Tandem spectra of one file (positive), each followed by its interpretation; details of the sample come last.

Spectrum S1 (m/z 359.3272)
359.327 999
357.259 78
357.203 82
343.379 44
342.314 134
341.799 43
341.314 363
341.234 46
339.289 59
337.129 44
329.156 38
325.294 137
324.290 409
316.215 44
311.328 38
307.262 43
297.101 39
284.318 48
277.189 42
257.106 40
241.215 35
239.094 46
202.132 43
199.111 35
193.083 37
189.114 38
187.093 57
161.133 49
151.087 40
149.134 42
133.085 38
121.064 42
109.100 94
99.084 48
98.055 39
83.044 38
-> Tentative composition C20H43N2O3+. This scan alone may not settle the call. RT 5.2 min.

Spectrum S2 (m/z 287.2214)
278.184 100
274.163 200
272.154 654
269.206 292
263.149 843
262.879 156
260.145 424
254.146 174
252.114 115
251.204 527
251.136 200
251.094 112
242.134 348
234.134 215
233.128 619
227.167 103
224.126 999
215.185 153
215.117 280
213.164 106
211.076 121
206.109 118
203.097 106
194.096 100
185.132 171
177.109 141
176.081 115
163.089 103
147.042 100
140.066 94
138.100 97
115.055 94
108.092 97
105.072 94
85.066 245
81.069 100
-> Tentative composition C16H31O4+. Much of the strong signal is not assigned to this ion. RT 5.2 min.

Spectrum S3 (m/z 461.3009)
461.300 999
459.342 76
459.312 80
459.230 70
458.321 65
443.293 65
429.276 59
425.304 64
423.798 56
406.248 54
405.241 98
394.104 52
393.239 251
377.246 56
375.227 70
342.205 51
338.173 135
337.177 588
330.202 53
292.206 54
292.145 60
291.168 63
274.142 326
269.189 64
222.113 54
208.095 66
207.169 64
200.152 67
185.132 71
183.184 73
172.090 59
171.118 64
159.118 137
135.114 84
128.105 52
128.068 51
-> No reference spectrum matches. Ranked ion formulas (unconfirmed): C26H41N2O5+, score 0.67. If right, neutral C26H40N2O5, [M+H]+. Assuming C26H41N2O5+: fragments: 443.293 C26H39N2O4+, 429.276 C25H37N2O4+, 393.239 C21H33N2O5+, 375.227 C21H31N2O4+, 342.205 C21H28NO3+, 337.177 C17H25N2O5+, 274.142 C16H20NO3+, 269.189 C19H25O+, 222.113 C12H16NO3+, 207.169 C9H23N2O3+, 185.132 C14H17+, 159.118 C12H15+, 135.114 C5H15N2O2+. Neutral losses: CH4O to 429.276, C5H8 to 393.239. RT 5.3 min.

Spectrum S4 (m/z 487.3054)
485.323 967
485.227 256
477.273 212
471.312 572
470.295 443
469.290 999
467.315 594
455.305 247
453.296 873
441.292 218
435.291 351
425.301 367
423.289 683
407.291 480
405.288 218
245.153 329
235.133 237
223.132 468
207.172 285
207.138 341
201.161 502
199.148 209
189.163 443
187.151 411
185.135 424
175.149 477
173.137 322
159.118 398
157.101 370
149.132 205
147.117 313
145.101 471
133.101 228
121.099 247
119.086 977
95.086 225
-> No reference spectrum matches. No confident formula. Neutral losses: CH2O2 + H2O to 423.289. Fragments with one fitting formula: 157.101 C12H13+, 149.132 C11H17+, 147.117 C11H15+, 145.101 C11H13+, 133.101 C10H13+, 119.086 C9H11+, 95.086 C7H11+. RT 5.3 min.

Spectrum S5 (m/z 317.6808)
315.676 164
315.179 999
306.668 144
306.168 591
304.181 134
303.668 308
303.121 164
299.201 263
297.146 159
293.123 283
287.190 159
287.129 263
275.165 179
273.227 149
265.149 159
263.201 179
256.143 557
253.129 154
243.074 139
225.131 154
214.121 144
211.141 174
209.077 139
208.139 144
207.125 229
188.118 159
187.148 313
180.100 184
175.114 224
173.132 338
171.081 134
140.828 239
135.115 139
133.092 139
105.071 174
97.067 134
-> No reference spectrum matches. No confident formula. RT 5.3 min.

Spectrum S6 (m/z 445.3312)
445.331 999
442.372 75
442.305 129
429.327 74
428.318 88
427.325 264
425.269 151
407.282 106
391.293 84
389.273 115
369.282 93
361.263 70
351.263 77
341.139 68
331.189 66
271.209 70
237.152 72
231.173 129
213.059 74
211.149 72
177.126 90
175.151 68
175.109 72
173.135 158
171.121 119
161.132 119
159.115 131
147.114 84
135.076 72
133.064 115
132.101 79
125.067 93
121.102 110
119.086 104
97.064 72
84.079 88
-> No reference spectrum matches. No confident formula. Fragments with one fitting formula: 161.132 C12H17+, 121.102 C9H13+, 119.086 C9H11+. RT 5.4 min.

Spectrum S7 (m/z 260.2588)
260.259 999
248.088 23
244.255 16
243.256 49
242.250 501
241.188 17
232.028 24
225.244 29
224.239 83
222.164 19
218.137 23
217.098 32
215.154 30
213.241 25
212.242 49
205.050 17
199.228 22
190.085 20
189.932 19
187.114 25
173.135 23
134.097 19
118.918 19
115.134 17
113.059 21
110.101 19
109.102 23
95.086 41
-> Tentative composition C15H34NO2+. This scan alone may not settle the call. RT 5.7 min.

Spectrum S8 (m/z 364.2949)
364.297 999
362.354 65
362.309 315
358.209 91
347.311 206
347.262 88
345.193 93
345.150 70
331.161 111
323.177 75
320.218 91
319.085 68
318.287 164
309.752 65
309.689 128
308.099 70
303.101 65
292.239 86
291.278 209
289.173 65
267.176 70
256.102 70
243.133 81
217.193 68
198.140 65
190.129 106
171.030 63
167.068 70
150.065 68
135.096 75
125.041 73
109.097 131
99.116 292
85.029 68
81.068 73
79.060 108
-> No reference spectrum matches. No confident formula. Fragments with one fitting formula: 85.029 C4H5O2+. RT 5.7 min.

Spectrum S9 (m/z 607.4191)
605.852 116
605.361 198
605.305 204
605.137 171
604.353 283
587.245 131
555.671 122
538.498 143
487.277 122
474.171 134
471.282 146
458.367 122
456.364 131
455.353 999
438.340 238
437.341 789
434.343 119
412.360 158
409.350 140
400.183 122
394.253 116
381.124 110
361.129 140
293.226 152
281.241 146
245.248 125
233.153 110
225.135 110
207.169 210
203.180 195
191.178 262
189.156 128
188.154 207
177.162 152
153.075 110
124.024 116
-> Composition C35H59O8+; not identified further. Much of the strong signal is not assigned to this ion. RT 5.9 min.

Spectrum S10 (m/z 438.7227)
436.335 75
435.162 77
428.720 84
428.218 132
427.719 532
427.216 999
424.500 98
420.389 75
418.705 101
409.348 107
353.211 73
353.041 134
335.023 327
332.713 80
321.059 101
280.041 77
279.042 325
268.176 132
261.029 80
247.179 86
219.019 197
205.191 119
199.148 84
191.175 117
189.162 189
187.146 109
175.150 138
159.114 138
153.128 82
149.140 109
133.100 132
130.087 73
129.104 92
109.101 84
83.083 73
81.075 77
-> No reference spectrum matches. No confident formula. Fragments with one fitting formula: 149.140 C5H17N4O+, 130.087 C6H12NO2+, 109.101 C8H13+. RT 5.9 min.

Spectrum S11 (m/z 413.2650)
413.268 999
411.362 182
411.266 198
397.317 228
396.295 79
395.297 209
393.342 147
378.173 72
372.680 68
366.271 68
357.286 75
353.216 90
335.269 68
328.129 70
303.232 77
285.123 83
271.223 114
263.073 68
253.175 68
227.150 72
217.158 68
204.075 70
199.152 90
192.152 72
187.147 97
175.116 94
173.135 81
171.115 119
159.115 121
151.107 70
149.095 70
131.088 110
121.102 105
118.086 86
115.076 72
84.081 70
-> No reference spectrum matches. No confident formula. Fragments with one fitting formula: 151.107 C5H15N2O3+, 121.102 C9H13+, 118.086 C5H12NO2+, 115.076 C6H11O2+, 84.081 C5H10N+. RT 5.9 min.

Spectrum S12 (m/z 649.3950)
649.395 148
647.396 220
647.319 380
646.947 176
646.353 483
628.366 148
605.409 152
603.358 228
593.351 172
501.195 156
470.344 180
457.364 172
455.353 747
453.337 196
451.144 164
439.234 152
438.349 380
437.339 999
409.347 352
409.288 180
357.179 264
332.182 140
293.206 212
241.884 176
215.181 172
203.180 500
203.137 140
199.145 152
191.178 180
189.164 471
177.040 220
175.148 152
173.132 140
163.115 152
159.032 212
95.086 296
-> Tentative composition C36H57O10+. RT 6.0 min.

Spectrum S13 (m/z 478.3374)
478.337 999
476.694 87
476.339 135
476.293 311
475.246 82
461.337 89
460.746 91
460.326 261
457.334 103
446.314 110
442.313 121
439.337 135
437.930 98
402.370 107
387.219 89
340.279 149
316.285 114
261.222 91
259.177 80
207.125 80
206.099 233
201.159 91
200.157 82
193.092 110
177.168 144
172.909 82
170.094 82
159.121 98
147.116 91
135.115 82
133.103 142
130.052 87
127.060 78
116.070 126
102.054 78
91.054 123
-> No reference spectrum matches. No confident formula. Neutral losses: H2O to 460.326, C6H10O5 to 316.285. Fragments with one fitting formula: 147.116 C11H15+, 116.070 C5H10NO2+, 102.054 C4H8NO2+, 91.054 C7H7+. RT 6.0 min.

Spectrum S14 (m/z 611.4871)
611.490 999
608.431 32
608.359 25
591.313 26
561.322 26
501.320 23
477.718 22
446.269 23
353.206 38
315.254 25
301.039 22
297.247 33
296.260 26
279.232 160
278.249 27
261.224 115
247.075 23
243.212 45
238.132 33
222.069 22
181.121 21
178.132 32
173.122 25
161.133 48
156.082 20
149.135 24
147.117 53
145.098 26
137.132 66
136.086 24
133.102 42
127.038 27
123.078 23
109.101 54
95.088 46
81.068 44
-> Tentative composition C36H67O7+. RT 6.1 min.

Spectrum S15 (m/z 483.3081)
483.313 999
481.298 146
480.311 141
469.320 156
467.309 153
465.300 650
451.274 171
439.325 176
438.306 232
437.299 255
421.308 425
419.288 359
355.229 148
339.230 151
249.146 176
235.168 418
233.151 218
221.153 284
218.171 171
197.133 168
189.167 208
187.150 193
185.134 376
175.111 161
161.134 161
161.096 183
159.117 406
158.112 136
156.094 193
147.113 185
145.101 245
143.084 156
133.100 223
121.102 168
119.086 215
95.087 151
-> Tentative composition C30H43O5+. Another ion of the same compound would help confirm this. RT 6.1 min.

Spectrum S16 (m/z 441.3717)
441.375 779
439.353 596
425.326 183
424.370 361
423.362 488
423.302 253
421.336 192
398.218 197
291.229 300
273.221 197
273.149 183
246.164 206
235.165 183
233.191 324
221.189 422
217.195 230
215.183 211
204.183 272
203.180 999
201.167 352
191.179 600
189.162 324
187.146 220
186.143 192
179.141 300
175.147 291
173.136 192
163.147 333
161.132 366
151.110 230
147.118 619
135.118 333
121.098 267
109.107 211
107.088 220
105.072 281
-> Composition C30H49O2+; not identified further. RT 6.2 min.

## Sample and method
Organism: Mus musculus
Instrument: maXis
This injection: treatment: normal chow diet; method: reverse phase C18, ESI positive, maXis Impact HD; time: 2-3 months; extract: ethanol-water (9:1); strain: FVB; antibiotics: none; material: feces
Data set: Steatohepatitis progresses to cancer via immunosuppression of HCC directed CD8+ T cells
